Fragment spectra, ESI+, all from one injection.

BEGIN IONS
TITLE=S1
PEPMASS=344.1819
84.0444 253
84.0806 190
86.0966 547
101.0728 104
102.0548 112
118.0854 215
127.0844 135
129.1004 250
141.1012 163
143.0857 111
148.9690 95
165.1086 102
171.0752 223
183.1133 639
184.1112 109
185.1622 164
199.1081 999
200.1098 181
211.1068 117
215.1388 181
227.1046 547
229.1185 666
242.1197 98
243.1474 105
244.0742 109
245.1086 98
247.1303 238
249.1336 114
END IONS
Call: C15H26N3O6+; most likely C15H25N3O6 as [M+H]+. No structure assigned. Observed at 92 s.
Fragment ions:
- 84.0444: C4H6NO+
- 84.0806: C5H10N+
- 86.0966: C5H12N+
- 102.0548: C4H8NO2+
- 118.0854: C5H12NO2+
- 143.0857: C11H11+
- 183.1133: C9H15N2O2+
- 184.1112: C13H14N+
- 199.1081: C9H15N2O3+
- 211.1068: C10H15N2O3+
- 215.1388: C10H19N2O3+
- 227.1046: C13H13N3O+•
- 229.1185: C10H17N2O4+
- 247.1303: C10H19N2O5+ (loss of C5H7NO)
- 249.1336: C11H21O6+ (loss of C4H5N3)
Ranked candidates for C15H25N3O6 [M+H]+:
- Pro-Glu-Val, CC(C)C(NC(=O)C(CCC(=O)O)NC(=O)C1CCCN1)C(=O)O, p=0.19
- something else, p=0.81

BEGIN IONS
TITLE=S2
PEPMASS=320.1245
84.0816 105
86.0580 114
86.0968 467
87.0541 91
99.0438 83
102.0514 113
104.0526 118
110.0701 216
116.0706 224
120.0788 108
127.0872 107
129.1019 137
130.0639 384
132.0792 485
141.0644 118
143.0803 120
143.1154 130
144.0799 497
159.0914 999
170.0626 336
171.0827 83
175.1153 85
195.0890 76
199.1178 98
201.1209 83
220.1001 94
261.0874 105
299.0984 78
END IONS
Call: C15H18N3O5+; most likely C15H17N3O5 as [M+H]+. No structure assigned. This scan alone may not settle the call. Observed at 96 s.
Fragment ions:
- 84.0816: C5H10N+
- 86.0968: C5H12N+
- 99.0438: C5H7O2+
- 116.0706: C5H10NO2+
- 127.0872: C6H11N2O+
- 129.1019: C6H13N2O+
- 144.0799: C10H10N+
- 159.0914: C10H11N2+
- 261.0874: C13H13N2O4+ (loss of C2H5NO)
Ranked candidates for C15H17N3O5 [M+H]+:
- Tryptophyl-Aspartate, NC(Cc1c[nH]c2ccccc12)C(=O)NC(CC(=O)O)C(=O)O, p=0.45
- aspartyltryptophan, NC(CC(=O)O)C(=O)NC(Cc1c[nH]c2ccccc12)C(=O)O, p=0.03
- something else, p=0.52

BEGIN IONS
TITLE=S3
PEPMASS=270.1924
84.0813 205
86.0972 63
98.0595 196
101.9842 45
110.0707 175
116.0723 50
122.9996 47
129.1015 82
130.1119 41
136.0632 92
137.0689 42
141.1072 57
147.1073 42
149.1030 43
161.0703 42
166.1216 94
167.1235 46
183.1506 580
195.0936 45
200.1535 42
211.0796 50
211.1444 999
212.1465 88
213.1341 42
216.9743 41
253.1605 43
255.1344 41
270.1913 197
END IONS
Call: C12H24N5O2+; most likely C12H23N5O2 as [M+H]+. No structure assigned. Class: Carboxylic acids and derivatives. Observed at 98 s.
Fragment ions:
- 84.0813: C5H10N+
- 86.0972: C5H12N+
- 98.0595: C5H8NO+
- 110.0707: C5H8N3+
- 129.1015: C6H13N2O+
- 149.1030: C4H13N4O2+
- 211.1444: C11H19N2O2+ (loss of CH5N3)
- 213.1341: C9H17N4O2+ (loss of C3H7N)
- 270.1913: C12H24N5O2+ (precursor)
Ranked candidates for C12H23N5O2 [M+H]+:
- cyclo(L-Leu-Arg), CC(C)CC1NC(=O)C(CCCNC(=N)N)NC1=O, p=0.38
- CCC(C)C1NC(=O)C(CCCNC(=N)N)NC1=O (in silico), p=0.04
- something else, p=0.58

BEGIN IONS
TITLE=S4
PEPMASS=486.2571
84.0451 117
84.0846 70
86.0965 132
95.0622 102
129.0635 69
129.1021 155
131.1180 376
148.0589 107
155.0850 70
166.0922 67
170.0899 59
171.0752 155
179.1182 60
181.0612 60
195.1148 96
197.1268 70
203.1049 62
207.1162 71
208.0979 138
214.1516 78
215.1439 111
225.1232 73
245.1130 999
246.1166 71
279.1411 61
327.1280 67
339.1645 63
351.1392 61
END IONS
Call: Tentative composition C21H36N5O8+. This scan alone may not settle the call. Observed at 98 s.
Fragment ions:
- 84.0451: C4H6NO+
- 86.0965: C5H12N+
- 129.1021: C6H13N2O+
- 131.1180: C6H15N2O+
- 155.0850: C12H11+
- 171.0752: C5H9N5O2+•
- 179.1182: C10H15N2O+
- 181.0612: C8H9N2O3+
- 207.1162: C16H15+
- 208.0979: C11H14NO3+
- 215.1439: C15H19O+
- 225.1232: C11H17N2O3+
- 245.1130: C10H17N2O5+
- 327.1280: C13H19N4O6+
- 339.1645: C15H23N4O5+

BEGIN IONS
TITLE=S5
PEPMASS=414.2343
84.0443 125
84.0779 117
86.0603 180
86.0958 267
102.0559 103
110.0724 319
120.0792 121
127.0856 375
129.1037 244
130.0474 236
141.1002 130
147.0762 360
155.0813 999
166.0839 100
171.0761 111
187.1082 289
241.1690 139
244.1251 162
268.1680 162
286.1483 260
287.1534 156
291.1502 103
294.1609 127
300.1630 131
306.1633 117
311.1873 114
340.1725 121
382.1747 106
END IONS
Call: Tentative composition C18H32N5O6+. Observed at 103 s.
Fragment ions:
- 84.0443: C4H6NO+
- 86.0603: C4H8NO+
- 86.0958: C5H12N+
- 102.0559: C4H8NO2+
- 147.0762: C5H11N2O3+
- 155.0813: C7H11N2O2+
- 171.0761: C7H11N2O3+
- 187.1082: C8H15N2O3+
- 241.1690: C16H21N2+
- 244.1251: C5H18N5O6+
- 340.1725: C15H24N4O5+•
Ranked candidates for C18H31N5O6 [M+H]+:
- CC(C)CC(NC(=O)CNC(=O)C1CCCN1)C(=O)NC(CCC(N)=O)C(=O)O, p=0.21
- something else, p=0.79

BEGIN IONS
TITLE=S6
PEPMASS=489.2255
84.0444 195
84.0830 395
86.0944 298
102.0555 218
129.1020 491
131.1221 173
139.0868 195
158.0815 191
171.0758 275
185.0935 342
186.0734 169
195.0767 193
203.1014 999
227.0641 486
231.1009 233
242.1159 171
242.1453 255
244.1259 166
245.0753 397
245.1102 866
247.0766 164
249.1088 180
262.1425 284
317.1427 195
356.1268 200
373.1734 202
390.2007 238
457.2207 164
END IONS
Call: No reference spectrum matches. No confident formula. Low-mass fragments fit 171.0758 C7H11N2O3+, 158.0815 C7H12NO3+, 139.0868 C7H11N2O+, 102.0555 C4H8NO2+, 84.0444 C4H6NO+. Observed at 104 s.

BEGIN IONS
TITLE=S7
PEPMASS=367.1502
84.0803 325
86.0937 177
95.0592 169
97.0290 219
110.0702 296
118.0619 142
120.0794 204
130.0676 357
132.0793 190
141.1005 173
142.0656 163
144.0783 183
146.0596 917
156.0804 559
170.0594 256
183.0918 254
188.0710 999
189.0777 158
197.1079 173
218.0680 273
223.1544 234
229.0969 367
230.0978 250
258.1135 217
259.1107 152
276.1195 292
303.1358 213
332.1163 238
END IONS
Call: Tentatively 1-beta-D-Glucopyranosyl-L-tryptophan, NC(Cc1cn(C2OC(CO)C(O)C(O)C2O)c2ccccc12)C(=O)O or a related isomer (C17H22N2O7, [M+H]+). Observed at 107 s.
Fragment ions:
- 84.0803: C5H10N+
- 97.0290: C5H5O2+
- 142.0656: C10H8N+
- 146.0596: C9H8NO+
- 156.0804: C11H10N+
- 170.0594: C11H8NO+
- 183.0918: C12H11N2+
- 188.0710: C11H10NO2+
- 189.0777: C11H11NO2+•
- 197.1079: C13H13N2+
- 218.0680: C11H10N2O3+•
- 229.0969: C13H13N2O2+
- 258.1135: C15H16NO3+
Ranked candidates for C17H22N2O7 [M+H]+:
- 1-beta-D-Glucopyranosyl-L-tryptophan, NC(Cc1cn(C2OC(CO)C(O)C(O)C2O)c2ccccc12)C(=O)O, p=0.43
- something else, p=0.57

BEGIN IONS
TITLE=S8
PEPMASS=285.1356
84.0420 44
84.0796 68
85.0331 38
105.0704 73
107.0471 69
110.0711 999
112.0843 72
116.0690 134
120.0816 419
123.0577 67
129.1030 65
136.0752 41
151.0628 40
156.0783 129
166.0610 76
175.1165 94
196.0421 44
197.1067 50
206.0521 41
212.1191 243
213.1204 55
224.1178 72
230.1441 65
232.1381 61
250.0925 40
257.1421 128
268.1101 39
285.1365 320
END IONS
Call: C15H17N4O2+; most likely C15H16N4O2 as [M+H]+. No structure assigned. This scan alone may not settle the call. Observed at 108 s.
Fragment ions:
- 105.0704: C8H9+
- 110.0711: C5H8N3+
- 120.0816: C8H10N+
- 136.0752: C8H10NO+
- 166.0610: C7H8N3O2+
- 197.1067: C13H13N2+ (loss of C2H4N2O2)
- 212.1191: C13H14N3+ (loss of C2H3NO2)
- 224.1178: C14H14N3+ (loss of CH3NO2)
- 285.1365: C15H17N4O2+ (precursor)
Ranked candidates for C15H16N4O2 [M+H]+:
- CYCLO(-HIS-PHE), O=C1NC(Cc2cnc[nH]2)C(=O)NC1Cc1ccccc1, p=0.28
- something else, p=0.72

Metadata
Instrument: maXis
Strain: Fusobacterium nucleatum CTI_01
Extract: methanol
Time: 72 h anaerobic incubation
Medium: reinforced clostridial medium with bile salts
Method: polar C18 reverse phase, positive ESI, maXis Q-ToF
Run type: medium control
Title: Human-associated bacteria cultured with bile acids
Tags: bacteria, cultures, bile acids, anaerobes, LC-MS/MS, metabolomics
